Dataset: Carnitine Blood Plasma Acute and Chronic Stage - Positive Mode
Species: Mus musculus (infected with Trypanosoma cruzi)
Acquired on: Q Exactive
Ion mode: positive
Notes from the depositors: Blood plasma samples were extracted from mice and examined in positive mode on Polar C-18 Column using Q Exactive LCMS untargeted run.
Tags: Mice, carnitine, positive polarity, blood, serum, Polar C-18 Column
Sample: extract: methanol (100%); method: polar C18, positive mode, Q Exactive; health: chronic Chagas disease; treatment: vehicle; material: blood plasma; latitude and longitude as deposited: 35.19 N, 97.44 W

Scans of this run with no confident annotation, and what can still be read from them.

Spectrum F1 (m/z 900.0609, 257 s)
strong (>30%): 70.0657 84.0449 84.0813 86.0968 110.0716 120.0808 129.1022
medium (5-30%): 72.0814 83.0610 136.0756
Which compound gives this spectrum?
By mass alone: 120.0808 C8H10N+, 110.0716 C5H8N3+, 86.0968 C5H12N+, 84.0813 C5H10N+, 84.0449 C4H6NO+, 83.0610 C4H7N2+, 72.0814 C4H10N+, 70.0657 C4H8N+. Possible markers: 120.0808 (phenylalanine immonium), 110.0716 (histidine immonium), 86.0968 (leucine or isoleucine immonium). Formula: undetermined. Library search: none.

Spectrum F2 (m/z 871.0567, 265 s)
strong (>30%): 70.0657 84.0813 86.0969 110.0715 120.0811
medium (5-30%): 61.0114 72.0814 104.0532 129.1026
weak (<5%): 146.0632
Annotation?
By mass alone: 129.1026 C6H13N2O+, 120.0811 C8H10N+, 110.0715 C5H8N3+, 86.0969 C5H12N+, 84.0813 C5H10N+, 72.0814 C4H10N+, 70.0657 C4H8N+. Possible markers: 120.0811 (phenylalanine immonium), 110.0715 (histidine immonium), 86.0969 (leucine or isoleucine immonium). Formula: undetermined. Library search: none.

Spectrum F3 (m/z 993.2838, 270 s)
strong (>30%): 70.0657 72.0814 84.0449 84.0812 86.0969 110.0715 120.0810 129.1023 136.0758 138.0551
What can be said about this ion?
By mass alone: 138.0551 C7H8NO2+, 120.0810 C8H10N+, 110.0715 C5H8N3+, 86.0969 C5H12N+, 84.0812 C5H10N+, 84.0449 C4H6NO+, 72.0814 C4H10N+, 70.0657 C4H8N+. Possible markers: 120.0810 (phenylalanine immonium), 110.0715 (histidine immonium), 86.0969 (leucine or isoleucine immonium). Formula: undetermined. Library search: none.

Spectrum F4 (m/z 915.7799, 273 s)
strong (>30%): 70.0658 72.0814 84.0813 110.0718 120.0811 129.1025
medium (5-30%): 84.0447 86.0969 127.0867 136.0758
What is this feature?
By mass alone: 129.1025 C6H13N2O+, 120.0811 C8H10N+, 110.0718 C5H8N3+, 86.0969 C5H12N+, 84.0813 C5H10N+, 84.0447 C4H6NO+, 72.0814 C4H10N+, 70.0658 C4H8N+. Possible markers: 120.0811 (phenylalanine immonium), 110.0718 (histidine immonium), 86.0969 (leucine or isoleucine immonium). Formula: undetermined. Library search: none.

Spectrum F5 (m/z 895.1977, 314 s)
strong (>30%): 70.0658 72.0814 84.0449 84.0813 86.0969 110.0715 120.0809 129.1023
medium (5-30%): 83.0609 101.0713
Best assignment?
By mass alone: 120.0809 C8H10N+, 110.0715 C5H8N3+, 101.0713 C4H9N2O+, 86.0969 C5H12N+, 84.0813 C5H10N+, 84.0449 C4H6NO+, 83.0609 C4H7N2+, 72.0814 C4H10N+, 70.0658 C4H8N+. Possible markers: 120.0809 (phenylalanine immonium), 110.0715 (histidine immonium), 86.0969 (leucine or isoleucine immonium). Formula: undetermined. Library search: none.

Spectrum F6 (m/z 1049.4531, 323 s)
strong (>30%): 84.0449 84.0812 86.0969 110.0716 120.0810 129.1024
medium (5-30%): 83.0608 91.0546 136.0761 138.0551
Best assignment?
By mass alone: 138.0551 C7H8NO2+, 136.0761 C8H10NO+, 120.0810 C8H10N+, 110.0716 C5H8N3+, 91.0546 C7H7+, 86.0969 C5H12N+, 84.0812 C5H10N+, 84.0449 C4H6NO+, 83.0608 C4H7N2+. Possible markers: 136.0761 (tyrosine immonium), 120.0810 (phenylalanine immonium), 110.0716 (histidine immonium). Formula: undetermined. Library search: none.

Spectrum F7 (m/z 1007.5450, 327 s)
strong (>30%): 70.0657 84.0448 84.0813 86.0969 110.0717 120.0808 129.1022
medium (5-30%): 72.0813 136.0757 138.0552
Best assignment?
By mass alone: 138.0552 C7H8NO2+, 120.0808 C8H10N+, 110.0717 C5H8N3+, 86.0969 C5H12N+, 84.0813 C5H10N+, 84.0448 C4H6NO+, 72.0813 C4H10N+, 70.0657 C4H8N+. Possible markers: 120.0808 (phenylalanine immonium), 110.0717 (histidine immonium), 86.0969 (leucine or isoleucine immonium). Formula: undetermined. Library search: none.

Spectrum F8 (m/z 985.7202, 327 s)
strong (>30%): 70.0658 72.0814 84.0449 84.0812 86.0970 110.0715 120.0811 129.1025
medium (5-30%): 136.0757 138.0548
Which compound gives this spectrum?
By mass alone: 129.1025 C6H13N2O+, 120.0811 C8H10N+, 110.0715 C5H8N3+, 86.0970 C5H12N+, 84.0812 C5H10N+, 84.0449 C4H6NO+, 72.0814 C4H10N+, 70.0658 C4H8N+. Possible markers: 120.0811 (phenylalanine immonium), 110.0715 (histidine immonium), 86.0970 (leucine or isoleucine immonium). Formula: undetermined. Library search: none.

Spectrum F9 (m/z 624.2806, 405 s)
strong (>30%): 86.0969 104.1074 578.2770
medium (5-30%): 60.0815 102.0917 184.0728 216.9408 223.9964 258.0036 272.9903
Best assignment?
Precursor loses CH2O2 to 578.2770. By mass alone: 104.1074 C5H14NO+, 102.0917 C5H12NO+, 86.0969 C5H12N+, 60.0815 C3H10N+. Possible markers: 104.1074 (choline). Formula: undetermined. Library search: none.

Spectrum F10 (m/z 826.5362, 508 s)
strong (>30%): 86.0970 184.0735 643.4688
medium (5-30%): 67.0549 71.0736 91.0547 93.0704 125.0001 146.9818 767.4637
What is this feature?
Ion formula probably C46H78NNaO8P+. Class: Glycerophospholipids. Confidence 0.84.
Peak assignments: 67.0549 C5H7+ | 86.0970 C5H12N+ | 91.0547 C7H7+ | 93.0704 C7H9+ | 146.9818 C2H5NaO4P+ | 643.4688 C34H69NaO7P+ | 767.4637 C43H69NaO8P+ (loss of C3H9N)

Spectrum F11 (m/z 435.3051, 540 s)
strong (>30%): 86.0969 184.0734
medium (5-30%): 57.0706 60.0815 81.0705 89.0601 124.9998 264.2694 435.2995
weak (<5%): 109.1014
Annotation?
By mass alone: 89.0601 C4H9O2+, 86.0969 C5H12N+, 81.0705 C6H9+, 60.0815 C3H10N+, 57.0706 C4H9+. Formula: undetermined. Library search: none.

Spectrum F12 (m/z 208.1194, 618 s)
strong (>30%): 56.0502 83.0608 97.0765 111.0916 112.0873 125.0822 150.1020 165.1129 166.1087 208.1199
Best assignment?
Ion formula probably C9H14N5O+. Confidence 0.61.
Peak assignments: 56.0502 C3H6N+ | 83.0608 C4H7N2+ | 97.0765 C5H9N2+ | 111.0916 C6H11N2+ (loss of C3H3N3O) | 112.0873 C5H10N3+ (loss of C4H4N2O) | 125.0822 C5H9N4+ (loss of C4H5NO) | 150.1020 C8H12N3+ (loss of CH2N2O) | 166.1087 C7H12N5+ (loss of C2H2O) | 208.1199 C9H14N5O+ (precursor)

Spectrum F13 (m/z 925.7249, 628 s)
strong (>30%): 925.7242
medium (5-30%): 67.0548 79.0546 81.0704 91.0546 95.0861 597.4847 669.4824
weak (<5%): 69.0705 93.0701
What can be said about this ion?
Ion formula probably C59H98NaO6+.
Peak assignments: 67.0548 C5H7+ | 69.0705 C5H9+ | 79.0546 C6H7+ | 81.0704 C6H9+ | 91.0546 C7H7+ | 93.0701 C7H9+ | 95.0861 C7H11+ | 597.4847 C37H66NaO4+ | 925.7242 C59H98NaO6+ (precursor)

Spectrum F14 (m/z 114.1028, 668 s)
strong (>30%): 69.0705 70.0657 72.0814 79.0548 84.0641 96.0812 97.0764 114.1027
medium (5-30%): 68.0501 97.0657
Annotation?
Ion formula probably C5H12N3+. Confidence 0.78.
Peak assignments: 68.0501 C4H6N+ (loss of CH6N2) | 70.0657 C4H8N+ (loss of CH4N2) | 72.0814 C4H10N+ (loss of CH2N2) | 97.0764 C5H9N2+ (loss of NH3) | 114.1027 C5H12N3+ (precursor)

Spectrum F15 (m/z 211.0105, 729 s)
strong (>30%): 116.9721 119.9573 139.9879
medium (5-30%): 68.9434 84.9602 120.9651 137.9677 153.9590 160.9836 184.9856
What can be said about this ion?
Reads as inorganic or metal-containing ion. Confidence 0.80.
